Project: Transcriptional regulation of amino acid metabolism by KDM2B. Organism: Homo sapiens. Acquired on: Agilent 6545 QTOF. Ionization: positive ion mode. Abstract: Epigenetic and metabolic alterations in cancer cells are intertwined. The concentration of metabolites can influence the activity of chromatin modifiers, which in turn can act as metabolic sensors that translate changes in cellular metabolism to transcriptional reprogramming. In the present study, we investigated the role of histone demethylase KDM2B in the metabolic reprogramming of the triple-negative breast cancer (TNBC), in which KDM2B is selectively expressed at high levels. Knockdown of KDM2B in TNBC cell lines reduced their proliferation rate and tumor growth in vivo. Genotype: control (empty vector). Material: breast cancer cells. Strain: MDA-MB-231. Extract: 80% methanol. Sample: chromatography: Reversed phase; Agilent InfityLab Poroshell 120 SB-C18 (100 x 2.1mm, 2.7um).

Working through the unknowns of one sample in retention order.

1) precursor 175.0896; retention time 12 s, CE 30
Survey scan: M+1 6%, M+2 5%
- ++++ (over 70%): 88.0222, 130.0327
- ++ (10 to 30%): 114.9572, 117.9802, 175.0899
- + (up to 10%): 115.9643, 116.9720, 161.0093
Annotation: Ion C7H15N2OS+, likely [M+H]+ of C7H14N2OS; structure open.
Fragment ions: m/z 175.0899 C7H15N2OS+ precursor; m/z 130.0327 C5H8NOS+; m/z 88.0222 C3H6NS+
Candidates for C7H14N2OS [M+H]+, with the chance of each: N,N-dimethylmorpholine-4-carbothioamide, CN(C)C(=S)N1CCOCC1 (0.37); something else (0.63)

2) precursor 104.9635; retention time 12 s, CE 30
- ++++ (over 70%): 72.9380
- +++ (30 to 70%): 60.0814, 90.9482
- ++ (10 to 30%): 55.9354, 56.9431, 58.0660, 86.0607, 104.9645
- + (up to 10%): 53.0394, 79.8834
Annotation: Likely iron adduct ion: FeCH5O2+.

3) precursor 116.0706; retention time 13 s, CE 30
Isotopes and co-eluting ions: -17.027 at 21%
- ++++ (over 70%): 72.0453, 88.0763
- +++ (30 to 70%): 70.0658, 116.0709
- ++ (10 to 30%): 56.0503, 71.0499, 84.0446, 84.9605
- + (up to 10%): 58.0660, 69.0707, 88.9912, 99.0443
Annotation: Ion C5H10NO2+, likely [M+H]+ of C5H9NO2; structure open.
Fragment ions: m/z 116.0709 C5H10NO2+ precursor; m/z 99.0443 C5H7O2+; m/z 88.0763 C4H10NO+; m/z 84.0446 C4H6NO+; m/z 72.0453 C3H6NO+; m/z 71.0499 C4H7O+; m/z 70.0658 C4H8N+; m/z 58.0660 C3H8N+; m/z 56.0503 C3H6N+

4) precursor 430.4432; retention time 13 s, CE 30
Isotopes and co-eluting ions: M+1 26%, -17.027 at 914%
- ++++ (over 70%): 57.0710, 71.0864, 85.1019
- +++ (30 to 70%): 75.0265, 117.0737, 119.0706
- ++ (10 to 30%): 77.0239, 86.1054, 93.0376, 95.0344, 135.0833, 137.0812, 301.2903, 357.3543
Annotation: Fragments with one fitting formula: 137.0812 C5H13O4+, 119.0706 C5H11O3+, 85.1019 C6H13+, 77.0239 C2H5O3+.

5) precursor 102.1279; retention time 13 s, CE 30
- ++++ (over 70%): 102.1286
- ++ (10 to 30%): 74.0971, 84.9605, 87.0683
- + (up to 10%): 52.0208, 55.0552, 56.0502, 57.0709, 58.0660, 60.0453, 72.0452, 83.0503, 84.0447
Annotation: Ion formula probably C6H16N+.

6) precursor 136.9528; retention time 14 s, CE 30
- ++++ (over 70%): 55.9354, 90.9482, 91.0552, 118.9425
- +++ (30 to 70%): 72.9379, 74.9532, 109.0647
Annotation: Likely inorganic or metal-containing ion.

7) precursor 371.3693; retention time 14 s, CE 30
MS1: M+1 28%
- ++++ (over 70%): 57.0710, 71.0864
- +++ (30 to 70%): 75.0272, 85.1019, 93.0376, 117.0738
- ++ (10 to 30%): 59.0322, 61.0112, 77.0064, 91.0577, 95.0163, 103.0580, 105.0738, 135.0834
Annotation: Fragments with one fitting formula: 85.1019 C6H13+.

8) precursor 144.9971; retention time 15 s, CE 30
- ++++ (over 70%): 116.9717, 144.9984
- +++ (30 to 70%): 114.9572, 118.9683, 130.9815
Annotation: Likely inorganic or metal-containing ion.
